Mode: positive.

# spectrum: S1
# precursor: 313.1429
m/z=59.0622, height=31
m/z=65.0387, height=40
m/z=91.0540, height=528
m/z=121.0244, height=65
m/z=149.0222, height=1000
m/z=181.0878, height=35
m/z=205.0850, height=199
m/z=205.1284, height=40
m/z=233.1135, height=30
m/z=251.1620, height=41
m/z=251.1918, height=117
[M+H]+ of C19H20O4; probably Benzyl butyl phthalate, CCCCOC(=O)c1ccccc1C(=O)OCc1ccccc1 or a near isomer. (p = 0.80). tR 4.6 min.
Fragment ions: m/z 205.0850 C12H13O3+ (loss of C7H8O) | m/z 149.0222 C8H5O3+ (loss of C11H16O) | m/z 91.0540 C7H7+
Chance of each structure for C19H20O4 [M+H]+: Benzyl butyl phthalate, CCCCOC(=O)c1ccccc1C(=O)OCc1ccccc1 0.44 | not listed 0.56

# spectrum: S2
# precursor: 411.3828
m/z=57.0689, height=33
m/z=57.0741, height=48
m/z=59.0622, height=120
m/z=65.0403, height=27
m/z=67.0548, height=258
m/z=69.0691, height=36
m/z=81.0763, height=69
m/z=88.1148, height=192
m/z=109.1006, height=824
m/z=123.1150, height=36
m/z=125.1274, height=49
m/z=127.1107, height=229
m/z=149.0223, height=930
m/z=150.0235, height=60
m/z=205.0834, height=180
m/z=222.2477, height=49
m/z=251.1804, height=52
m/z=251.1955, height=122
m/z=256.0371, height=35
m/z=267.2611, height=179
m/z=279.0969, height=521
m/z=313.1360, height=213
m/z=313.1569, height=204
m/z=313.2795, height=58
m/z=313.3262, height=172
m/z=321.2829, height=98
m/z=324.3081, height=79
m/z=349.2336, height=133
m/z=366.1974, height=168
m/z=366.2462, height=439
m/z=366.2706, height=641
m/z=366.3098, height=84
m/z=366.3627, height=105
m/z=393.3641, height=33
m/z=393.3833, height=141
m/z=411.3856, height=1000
The ion is C26H51O3+. A better scan would help confirm this. tR 4.6 min.

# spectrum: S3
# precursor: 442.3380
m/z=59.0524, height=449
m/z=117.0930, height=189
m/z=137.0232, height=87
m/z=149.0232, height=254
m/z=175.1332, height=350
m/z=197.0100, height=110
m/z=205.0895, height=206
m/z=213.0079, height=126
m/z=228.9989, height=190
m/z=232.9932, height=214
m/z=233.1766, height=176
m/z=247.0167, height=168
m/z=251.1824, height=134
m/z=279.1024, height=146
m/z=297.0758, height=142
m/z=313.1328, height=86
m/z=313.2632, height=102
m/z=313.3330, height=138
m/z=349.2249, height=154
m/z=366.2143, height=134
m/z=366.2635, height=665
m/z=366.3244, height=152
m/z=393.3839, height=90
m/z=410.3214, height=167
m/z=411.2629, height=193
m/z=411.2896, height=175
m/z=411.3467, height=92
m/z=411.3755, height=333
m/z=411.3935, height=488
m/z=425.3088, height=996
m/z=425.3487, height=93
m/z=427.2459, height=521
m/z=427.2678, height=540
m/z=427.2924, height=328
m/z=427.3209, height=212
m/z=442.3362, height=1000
Neutral losses: NH3 to 425.3088. tR 4.6 min.

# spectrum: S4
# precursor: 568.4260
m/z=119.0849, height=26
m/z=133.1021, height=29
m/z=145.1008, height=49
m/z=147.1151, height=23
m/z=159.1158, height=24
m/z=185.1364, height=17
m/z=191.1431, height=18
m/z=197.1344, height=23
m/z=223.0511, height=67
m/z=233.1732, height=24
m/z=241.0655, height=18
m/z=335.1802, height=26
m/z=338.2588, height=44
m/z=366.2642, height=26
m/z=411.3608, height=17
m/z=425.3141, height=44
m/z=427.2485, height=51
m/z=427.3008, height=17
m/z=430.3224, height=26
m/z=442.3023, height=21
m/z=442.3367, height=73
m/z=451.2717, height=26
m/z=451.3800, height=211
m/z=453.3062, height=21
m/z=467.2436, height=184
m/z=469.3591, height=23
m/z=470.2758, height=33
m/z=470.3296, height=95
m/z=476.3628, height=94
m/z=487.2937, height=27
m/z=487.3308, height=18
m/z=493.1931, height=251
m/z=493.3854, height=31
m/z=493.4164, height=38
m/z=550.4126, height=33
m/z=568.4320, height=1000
Neutral losses: H2O to 550.4126. By mass alone: 159.1158 C12H15+, 145.1008 C11H13+, 119.0849 C9H11+. tR 4.6 min.

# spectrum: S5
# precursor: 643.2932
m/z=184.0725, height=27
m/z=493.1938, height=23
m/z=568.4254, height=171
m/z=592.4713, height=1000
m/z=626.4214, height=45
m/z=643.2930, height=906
The ion is C33H50NaO7P2+. This ion alone may not settle the call. Some main peaks are unassigned, so the spectrum may be mixed. tR 4.6 min.

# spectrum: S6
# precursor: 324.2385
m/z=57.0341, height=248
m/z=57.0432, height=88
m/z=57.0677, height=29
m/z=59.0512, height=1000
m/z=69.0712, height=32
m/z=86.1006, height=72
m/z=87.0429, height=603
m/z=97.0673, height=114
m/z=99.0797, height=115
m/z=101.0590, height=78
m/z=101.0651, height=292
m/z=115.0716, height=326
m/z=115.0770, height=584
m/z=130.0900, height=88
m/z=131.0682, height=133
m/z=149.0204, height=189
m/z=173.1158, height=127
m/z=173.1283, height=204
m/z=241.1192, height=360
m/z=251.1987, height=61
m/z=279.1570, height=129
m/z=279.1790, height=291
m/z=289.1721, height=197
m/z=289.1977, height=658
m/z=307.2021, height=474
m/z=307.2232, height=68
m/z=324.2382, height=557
Neutral losses: C2H7N to 279.1790. By mass alone: 87.0429 C4H7O2+, 57.0341 C3H5O+. tR 4.6 min.

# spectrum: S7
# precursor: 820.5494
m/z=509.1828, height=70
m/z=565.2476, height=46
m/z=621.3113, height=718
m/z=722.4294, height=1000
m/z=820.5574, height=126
Best ion formula, uncertain: C44H80NNaO9P+. This ion alone may not settle the call. Some main peaks are unassigned, so the spectrum may be mixed. tR 4.7 min.

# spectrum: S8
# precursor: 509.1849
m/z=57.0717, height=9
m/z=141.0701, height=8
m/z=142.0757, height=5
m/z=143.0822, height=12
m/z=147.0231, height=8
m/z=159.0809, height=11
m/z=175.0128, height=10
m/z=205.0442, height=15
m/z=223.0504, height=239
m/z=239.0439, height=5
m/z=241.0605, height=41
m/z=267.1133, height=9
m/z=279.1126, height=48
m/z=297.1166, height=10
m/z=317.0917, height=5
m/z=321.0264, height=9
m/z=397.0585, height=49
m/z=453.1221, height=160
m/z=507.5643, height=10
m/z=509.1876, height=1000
Likely metal adduct ion. (p = 0.66). tR 4.7 min.

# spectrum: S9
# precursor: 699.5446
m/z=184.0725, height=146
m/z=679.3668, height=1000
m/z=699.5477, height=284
Best ion formula, uncertain: C39H76N2O6P+. Some main peaks are unassigned, so the spectrum may be mixed. tR 4.7 min.

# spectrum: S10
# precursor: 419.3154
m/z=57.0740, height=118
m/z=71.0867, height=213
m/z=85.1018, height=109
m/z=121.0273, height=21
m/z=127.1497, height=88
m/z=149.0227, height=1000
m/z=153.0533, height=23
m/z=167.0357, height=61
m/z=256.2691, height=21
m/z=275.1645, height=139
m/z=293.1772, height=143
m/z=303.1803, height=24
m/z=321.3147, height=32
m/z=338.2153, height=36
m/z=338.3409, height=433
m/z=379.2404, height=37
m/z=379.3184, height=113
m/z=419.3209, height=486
Best ion formula, uncertain: C26H43O4+. A better scan would help confirm this. (p = 0.81). tR 4.9 min.
Fragment ions: m/z 275.1645 C17H23O3+ (loss of C9H20O) | m/z 149.0227 C8H5O3+ | m/z 85.1018 C6H13+

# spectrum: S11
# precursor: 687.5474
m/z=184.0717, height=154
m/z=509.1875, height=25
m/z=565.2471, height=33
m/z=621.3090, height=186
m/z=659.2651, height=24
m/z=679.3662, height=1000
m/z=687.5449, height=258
Best ion formula, uncertain: C38H76N2O6P+. A better scan would help confirm this. Some main peaks are unassigned, so the spectrum may be mixed. tR 4.9 min.

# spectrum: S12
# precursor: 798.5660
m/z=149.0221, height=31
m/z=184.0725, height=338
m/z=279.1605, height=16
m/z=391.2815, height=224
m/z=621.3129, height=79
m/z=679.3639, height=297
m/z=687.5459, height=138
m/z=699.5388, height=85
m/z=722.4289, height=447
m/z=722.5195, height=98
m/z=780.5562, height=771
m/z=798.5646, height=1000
C44H81NO9P+; most likely C44H80NO9P as [M+H]+. No structure assigned. Class: Glycerophospholipids. A better scan would help confirm this. (p = 0.84). tR 4.9 min.
Fragment ions: m/z 798.5646 precursor | m/z 780.5562 C44H79NO8P+ (loss of H2O) | m/z 687.5459 C43H76O4P+ (loss of CH5NO5) | m/z 391.2815 C24H39O4+ | m/z 184.0725 C5H15NO4P+ | m/z 149.0221 C8H5O3+

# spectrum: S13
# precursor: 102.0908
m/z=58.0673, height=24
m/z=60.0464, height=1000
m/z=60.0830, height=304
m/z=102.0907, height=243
Best ion formula, uncertain: C5H12NO+. Some main peaks are unassigned, so the spectrum may be mixed. tR 4.9 min.

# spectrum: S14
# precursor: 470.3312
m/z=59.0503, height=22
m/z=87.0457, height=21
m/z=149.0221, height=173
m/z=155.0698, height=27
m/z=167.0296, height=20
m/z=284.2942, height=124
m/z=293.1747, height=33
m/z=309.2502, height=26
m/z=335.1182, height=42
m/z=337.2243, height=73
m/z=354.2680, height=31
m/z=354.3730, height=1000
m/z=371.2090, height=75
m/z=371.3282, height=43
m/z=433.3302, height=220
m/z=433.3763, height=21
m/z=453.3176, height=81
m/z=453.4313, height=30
Tentative formulas, best first: C26H48NO4S+, score 0.25. tR 5.0 min.

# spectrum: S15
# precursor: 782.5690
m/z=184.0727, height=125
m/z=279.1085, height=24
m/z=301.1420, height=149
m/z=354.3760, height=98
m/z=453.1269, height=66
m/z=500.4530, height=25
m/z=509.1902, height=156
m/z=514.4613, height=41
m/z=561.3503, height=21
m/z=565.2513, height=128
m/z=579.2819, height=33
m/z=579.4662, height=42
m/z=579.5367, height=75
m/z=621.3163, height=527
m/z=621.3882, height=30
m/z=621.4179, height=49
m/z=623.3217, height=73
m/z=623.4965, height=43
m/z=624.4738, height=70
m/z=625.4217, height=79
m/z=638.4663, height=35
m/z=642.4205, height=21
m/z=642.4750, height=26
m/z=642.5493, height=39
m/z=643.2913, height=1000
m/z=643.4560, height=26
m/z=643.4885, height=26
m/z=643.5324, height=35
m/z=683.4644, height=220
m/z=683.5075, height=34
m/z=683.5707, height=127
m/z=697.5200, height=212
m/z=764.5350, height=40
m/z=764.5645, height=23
Best ion formula, uncertain: C44H81NO8P+. Some main peaks are unassigned, so the spectrum may be mixed. tR 5.0 min.

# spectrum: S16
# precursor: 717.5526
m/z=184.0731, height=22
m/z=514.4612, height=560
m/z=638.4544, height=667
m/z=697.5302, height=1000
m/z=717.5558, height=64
Best ion formula, uncertain: C39H78N2O7P+. A better scan would help confirm this. tR 5.0 min.

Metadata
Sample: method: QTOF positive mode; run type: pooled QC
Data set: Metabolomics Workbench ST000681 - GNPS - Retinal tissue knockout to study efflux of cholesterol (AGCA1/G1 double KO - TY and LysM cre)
